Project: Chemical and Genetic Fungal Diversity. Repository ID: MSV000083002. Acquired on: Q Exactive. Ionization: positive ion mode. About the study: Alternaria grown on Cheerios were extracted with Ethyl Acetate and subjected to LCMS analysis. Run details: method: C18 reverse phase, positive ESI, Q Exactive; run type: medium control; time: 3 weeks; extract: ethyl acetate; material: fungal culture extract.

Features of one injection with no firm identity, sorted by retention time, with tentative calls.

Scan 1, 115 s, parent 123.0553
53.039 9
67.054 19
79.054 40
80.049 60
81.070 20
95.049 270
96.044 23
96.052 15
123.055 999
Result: The ion is C6H7N2O+.

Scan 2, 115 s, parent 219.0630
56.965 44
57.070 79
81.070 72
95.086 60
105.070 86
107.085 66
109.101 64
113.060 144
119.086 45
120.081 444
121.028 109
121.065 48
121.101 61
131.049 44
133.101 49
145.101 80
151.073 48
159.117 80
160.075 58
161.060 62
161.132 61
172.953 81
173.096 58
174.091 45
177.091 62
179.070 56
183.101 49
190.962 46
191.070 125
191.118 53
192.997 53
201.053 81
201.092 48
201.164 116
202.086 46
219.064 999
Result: Neutral losses: H2O to 201.053. Fragments with one fitting formula: 121.065 C8H9O+, 119.086 C9H11+, 113.060 C6H9O2+, 107.085 C8H11+, 105.070 C8H9+, 95.086 C7H11+, 81.070 C6H9+, 57.070 C4H9+. No formula scored well. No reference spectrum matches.

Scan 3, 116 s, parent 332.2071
69.070 38
81.070 68 C6H9+
83.086 71 C6H11+
95.049 75 C6H7O+
95.085 73 C7H11+
97.065 35
105.033 67 C7H5O+
109.101 124 C8H13+
113.060 75 C6H9O2+
121.028 110 C7H5O2+
125.060 35
133.101 38
135.117 70 C10H15+
137.060 90 C8H9O2+
147.117 39
149.060 999 C9H9O2+
150.063 85
167.070 41 C9H11O3+
209.134 36
211.149 141
215.143 40
223.150 75
227.142 34
239.144 77
257.155 35
264.065 43
268.049 123
277.196 69
286.059 203
291.065 180
295.206 169
296.091 81
308.900 35
310.014 37
313.216 127
314.219 36
Result: Tentative composition C16H30NO6+. This scan alone may not settle the call. (p = 0.80)

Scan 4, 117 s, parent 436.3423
57.070 112 C4H9+
71.086 228 C5H11+
121.028 190 C7H5O2+
149.023 999 C8H5O3+
150.027 59
161.060 38
163.073 83
167.034 241 C8H7O4+
195.099 79
Result: C26H46NO4+; most likely C26H42O4 as [M+NH4]+. No structure assigned. (p = 0.90).
Structure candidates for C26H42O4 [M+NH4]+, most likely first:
- Dinonyl phthalate, CCCCCCCCCOC(=O)c1ccccc1C(=O)OCCCCCCCCC 11%
- Octyl decyl phthalate, CCCCCCCCCCOC(=O)c1ccccc1C(=O)OCCCCCCCC 5%
- 1-O-heptyl 2-O-undecyl benzene-1,2-dicarboxylate, CCCCCCCCCCCOC(=O)c1ccccc1C(=O)OCCCCCCC 4%
- bis(2-ethylheptyl) benzene-1,2-dicarboxylate, CCCCCC(CC)COC(=O)c1ccccc1C(=O)OCC(CC)CCCCC 3%
- none of these 77%

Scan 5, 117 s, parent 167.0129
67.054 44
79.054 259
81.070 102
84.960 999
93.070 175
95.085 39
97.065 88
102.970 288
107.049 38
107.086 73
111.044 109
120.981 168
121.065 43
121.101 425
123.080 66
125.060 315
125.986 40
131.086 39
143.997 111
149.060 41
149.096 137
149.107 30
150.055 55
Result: Probably not a sample metabolite as such: calcium adduct ion, CaC5H7N2O2+. This scan alone may not settle the call. (p = 0.87)

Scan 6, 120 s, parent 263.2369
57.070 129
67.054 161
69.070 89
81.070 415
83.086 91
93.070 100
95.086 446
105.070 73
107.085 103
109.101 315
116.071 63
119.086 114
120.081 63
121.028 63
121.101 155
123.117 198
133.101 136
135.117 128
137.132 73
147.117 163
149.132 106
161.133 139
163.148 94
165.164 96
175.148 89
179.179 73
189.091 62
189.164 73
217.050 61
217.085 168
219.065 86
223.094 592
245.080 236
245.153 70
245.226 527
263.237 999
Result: Neutral losses: H2O to 245.226. Fragments with one fitting formula: 165.164 C12H21+, 163.148 C12H19+, 161.133 C12H17+, 149.132 C11H17+, 147.117 C11H15+, 137.132 C10H17+, 135.117 C10H15+, 133.101 C10H13+, 123.117 C9H15+, 121.101 C9H13+, 119.086 C9H11+, 109.101 C8H13+, 107.085 C8H11+, 105.070 C8H9+, 95.086 C7H11+, 93.070 C7H9+, 83.086 C6H11+, 81.070 C6H9+, 69.070 C5H9+, 67.054 C5H7+, 57.070 C4H9+. No formula scored well. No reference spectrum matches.

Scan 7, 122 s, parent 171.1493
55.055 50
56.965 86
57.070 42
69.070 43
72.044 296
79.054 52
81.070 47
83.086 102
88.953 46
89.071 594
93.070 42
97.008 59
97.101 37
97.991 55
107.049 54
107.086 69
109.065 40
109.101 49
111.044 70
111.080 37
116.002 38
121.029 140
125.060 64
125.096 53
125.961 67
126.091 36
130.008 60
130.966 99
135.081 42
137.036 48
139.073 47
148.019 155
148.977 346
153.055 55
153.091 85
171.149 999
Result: [M+H]+ of C9H18N2O; a weak lead is 3-Cyclohexyl-1,1-dimethylurea, CN(C)C(=O)NC1CCCCC1 or something close to it.

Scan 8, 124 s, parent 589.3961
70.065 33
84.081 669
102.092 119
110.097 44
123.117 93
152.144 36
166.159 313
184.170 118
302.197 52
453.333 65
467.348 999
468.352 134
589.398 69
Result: Fragments with one fitting formula: 166.159 C11H20N+, 123.117 C9H15+, 102.092 C5H12NO+, 84.081 C5H10N+. Often a marker: 84.081 (lysine or pipecolate immonium); isomers are possible. Formula candidates: C32H53N4O6+ 0.49. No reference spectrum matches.

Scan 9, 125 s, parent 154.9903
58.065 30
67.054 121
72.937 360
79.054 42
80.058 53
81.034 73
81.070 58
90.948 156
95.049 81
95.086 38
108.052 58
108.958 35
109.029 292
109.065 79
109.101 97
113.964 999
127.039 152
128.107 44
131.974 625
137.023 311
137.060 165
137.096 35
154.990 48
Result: Probably not a sample metabolite as such: iron adduct ion, FeC4H7N2O+. (p = 0.93)

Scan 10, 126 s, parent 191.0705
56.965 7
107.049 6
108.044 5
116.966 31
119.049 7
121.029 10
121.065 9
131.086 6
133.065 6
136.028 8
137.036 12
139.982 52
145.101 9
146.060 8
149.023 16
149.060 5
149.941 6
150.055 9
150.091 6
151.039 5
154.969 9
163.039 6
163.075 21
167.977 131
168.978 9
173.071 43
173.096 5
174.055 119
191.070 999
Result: Tentative composition C11H11O3+. This scan alone may not settle the call.

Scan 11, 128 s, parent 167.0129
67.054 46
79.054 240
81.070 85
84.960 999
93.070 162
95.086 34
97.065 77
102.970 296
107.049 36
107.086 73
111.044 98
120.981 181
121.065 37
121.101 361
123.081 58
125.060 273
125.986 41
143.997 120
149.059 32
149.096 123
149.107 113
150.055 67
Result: Probably not a sample metabolite as such: calcium adduct ion, CaC5H7N2O2+. This scan alone may not settle the call. (p = 0.87)

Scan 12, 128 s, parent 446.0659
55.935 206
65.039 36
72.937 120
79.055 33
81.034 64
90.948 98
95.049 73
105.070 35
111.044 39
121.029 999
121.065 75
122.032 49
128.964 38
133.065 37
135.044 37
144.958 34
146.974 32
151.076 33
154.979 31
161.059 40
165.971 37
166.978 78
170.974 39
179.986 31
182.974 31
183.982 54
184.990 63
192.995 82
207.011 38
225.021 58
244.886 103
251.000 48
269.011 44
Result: Fragments with one fitting formula: 121.065 C8H9O+, 95.049 C6H7O+, 81.034 C5H5O+. Formula candidates: C19H16N3O8S+ 0.11. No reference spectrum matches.

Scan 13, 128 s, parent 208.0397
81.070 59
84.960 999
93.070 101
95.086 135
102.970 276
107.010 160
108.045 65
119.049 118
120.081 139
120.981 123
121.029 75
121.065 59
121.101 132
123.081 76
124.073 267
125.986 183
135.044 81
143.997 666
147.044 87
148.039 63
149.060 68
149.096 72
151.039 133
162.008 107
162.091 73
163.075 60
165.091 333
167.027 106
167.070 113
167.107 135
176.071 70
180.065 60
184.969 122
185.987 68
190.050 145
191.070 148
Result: Likely inorganic or metal-containing ion. This scan alone may not settle the call. (p = 0.78)

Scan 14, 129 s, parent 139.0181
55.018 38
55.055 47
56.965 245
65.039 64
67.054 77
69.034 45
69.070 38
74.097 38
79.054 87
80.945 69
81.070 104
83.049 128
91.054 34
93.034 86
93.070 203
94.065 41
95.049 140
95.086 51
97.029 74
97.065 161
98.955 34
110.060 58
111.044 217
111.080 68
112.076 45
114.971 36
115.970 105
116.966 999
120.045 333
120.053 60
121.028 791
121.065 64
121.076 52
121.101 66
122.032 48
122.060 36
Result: Fragments with one fitting formula: 65.039 C5H5+. No formula scored well. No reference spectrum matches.

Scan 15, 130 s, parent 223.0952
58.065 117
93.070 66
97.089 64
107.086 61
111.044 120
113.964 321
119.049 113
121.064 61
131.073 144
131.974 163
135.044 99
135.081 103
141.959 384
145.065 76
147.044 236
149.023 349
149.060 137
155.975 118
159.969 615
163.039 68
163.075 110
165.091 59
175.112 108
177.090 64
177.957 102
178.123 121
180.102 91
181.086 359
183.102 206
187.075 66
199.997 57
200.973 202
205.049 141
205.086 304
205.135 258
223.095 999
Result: Neutral losses: H2O to 205.086, C2H2O to 181.086, CH2O2 to 177.090. Fragments with one fitting formula: 135.081 C9H11O+, 121.064 C8H9O+, 111.044 C6H7O2+, 107.086 C8H11+, 93.070 C7H9+, 58.065 C3H8N+. No formula scored well. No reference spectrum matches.
